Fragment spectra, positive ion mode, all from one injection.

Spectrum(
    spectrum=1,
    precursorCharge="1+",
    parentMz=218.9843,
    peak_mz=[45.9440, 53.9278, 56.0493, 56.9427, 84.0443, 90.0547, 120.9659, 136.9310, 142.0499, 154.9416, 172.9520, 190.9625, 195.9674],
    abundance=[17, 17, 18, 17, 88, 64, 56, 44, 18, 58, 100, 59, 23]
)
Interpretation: Reads as inorganic or metal-containing ion. Eluted at 12.5 min. CE 35.

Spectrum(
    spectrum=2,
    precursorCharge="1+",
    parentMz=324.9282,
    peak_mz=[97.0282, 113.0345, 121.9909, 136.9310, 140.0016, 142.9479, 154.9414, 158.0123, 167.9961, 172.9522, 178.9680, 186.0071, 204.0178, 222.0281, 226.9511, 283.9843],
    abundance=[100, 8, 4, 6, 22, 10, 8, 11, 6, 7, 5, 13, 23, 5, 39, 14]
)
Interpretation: Mass differences fit H3PO4 to 226.9511. Fragments with one fitting formula: 113.0345 C4H5N2O2+, 97.0282 C5H5O2+. No formula scored well. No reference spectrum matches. Eluted at 12.5 min. CE 35.

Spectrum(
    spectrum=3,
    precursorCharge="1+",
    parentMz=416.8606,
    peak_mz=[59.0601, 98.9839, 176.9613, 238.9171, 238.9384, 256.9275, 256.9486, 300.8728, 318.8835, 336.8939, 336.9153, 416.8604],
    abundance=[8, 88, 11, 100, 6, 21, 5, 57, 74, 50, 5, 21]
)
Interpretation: Reads as inorganic or metal-containing ion. Eluted at 12.5 min. CE 35.

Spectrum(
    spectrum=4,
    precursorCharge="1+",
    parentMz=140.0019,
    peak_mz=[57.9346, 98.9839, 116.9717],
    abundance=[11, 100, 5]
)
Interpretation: Reads as inorganic or metal-containing ion. Eluted at 12.6 min. CE 35.

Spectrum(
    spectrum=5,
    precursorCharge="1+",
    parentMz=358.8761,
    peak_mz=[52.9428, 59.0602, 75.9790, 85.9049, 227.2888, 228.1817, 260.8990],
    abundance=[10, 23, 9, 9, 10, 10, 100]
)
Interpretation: Reads as inorganic or metal-containing ion. Eluted at 12.5 min. CE 35.

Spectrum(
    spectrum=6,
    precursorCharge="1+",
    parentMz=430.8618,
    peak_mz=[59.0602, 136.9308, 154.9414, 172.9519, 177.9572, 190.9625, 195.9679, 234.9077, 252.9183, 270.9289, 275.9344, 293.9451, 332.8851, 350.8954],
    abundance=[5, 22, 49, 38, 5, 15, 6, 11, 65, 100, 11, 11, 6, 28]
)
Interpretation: Reads as inorganic or metal-containing ion. Eluted at 12.6 min. CE 35.

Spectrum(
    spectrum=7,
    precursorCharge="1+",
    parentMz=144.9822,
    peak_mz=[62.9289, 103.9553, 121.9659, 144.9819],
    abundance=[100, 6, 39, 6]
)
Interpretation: Reads as inorganic or metal-containing ion. Eluted at 12.5 min. CE 35.

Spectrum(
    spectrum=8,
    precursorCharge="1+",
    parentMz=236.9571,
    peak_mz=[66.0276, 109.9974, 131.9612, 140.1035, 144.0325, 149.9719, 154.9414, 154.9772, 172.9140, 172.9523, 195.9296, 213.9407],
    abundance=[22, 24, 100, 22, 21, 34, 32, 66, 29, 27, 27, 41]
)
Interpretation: Reads as inorganic or metal-containing ion. Eluted at 12.6 min. CE 35.

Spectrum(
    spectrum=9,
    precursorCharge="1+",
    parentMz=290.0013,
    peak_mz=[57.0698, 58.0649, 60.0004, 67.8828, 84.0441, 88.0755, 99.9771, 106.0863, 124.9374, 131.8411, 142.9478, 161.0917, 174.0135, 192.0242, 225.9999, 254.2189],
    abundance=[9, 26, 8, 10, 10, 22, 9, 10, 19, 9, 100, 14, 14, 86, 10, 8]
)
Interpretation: Mass differences fit H3PO4 to 192.0242. Fragments with one fitting formula: 88.0755 C4H10NO+, 84.0441 C4H6NO+, 58.0649 C3H8N+, 57.0698 C4H9+. Candidate ion formulas, none certain: C6H14NO6P2S+, score 0.29. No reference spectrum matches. Eluted at 12.4 min. CE 35.

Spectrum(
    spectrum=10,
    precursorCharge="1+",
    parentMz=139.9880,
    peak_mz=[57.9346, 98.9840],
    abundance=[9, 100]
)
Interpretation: Reads as inorganic or metal-containing ion. The spectrum may be mixed. Eluted at 12.5 min. CE 35.

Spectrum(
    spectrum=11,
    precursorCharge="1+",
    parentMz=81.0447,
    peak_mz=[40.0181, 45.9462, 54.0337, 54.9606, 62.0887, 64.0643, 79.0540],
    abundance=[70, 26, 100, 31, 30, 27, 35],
    ann=["C2H2N+ loss of C2H3N", "", "C3H4N+ loss of HCN", "", "", "", ""]
)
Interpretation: Ion formula C4H5N2+; adduct and structure open. This scan alone may not settle the call. Eluted at 12.7 min. CE 35.

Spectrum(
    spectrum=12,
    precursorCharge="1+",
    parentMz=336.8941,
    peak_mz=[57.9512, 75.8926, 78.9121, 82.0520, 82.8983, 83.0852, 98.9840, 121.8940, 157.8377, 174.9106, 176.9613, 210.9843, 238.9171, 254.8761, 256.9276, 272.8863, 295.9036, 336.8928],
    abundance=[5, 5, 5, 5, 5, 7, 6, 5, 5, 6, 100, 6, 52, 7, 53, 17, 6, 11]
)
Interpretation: Reads as inorganic or metal-containing ion. Eluted at 12.5 min. CE 35.

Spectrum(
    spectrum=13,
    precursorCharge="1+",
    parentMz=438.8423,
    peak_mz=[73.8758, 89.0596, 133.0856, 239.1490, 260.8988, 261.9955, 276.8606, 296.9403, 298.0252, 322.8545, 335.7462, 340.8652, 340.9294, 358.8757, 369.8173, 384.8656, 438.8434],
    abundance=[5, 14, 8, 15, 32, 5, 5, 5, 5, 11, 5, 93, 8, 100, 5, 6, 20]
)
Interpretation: Reads as inorganic or metal-containing ion. Eluted at 12.5 min. CE 35.

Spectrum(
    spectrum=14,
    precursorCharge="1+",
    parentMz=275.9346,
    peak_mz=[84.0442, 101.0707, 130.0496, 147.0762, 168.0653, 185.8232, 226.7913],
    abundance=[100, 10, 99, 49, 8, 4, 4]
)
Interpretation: No formula scored well. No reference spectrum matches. Eluted at 12.7 min. CE 35.

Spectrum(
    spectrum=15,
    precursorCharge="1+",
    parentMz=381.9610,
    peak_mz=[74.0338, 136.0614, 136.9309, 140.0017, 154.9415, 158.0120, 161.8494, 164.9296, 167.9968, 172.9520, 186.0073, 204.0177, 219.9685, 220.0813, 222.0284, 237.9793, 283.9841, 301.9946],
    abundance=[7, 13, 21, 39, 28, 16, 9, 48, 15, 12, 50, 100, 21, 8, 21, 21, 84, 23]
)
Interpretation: Mass differences fit HPO3 to 301.9946, H3PO4 to 283.9841. Fragments with one fitting formula: 136.0614 C5H6N5+. No formula scored well. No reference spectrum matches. Eluted at 12.4 min. CE 35.

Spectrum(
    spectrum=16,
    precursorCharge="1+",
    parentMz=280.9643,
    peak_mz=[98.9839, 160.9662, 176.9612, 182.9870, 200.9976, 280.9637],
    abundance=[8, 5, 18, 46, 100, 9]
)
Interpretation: Mass differences fit HPO3 to 200.9976, H3PO4 to 182.9870. Candidate ion formulas, none certain: C4H11O8P2S+, score 0.63. Top candidate: [M+H]+ of C4H10O8P2S. Assuming C4H11O8P2S+: main product ions: 200.9976 C4H10O5PS+, 182.9870 C4H8O4PS+, 160.9662 CH6O5PS+, 98.9839 H4O4P+. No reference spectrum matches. Eluted at 12.5 min. CE 35.

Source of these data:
Species: Homo sapiens
Instrument: Thermo Orbitrap Fusion Lumos Tribrid
Health: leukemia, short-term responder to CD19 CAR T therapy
Method: HILIC positive mode
Treatment: rapamycin (mTOR inhibitor)
Material: CAR-T cells
Run details: outcome: Short term responders
Title: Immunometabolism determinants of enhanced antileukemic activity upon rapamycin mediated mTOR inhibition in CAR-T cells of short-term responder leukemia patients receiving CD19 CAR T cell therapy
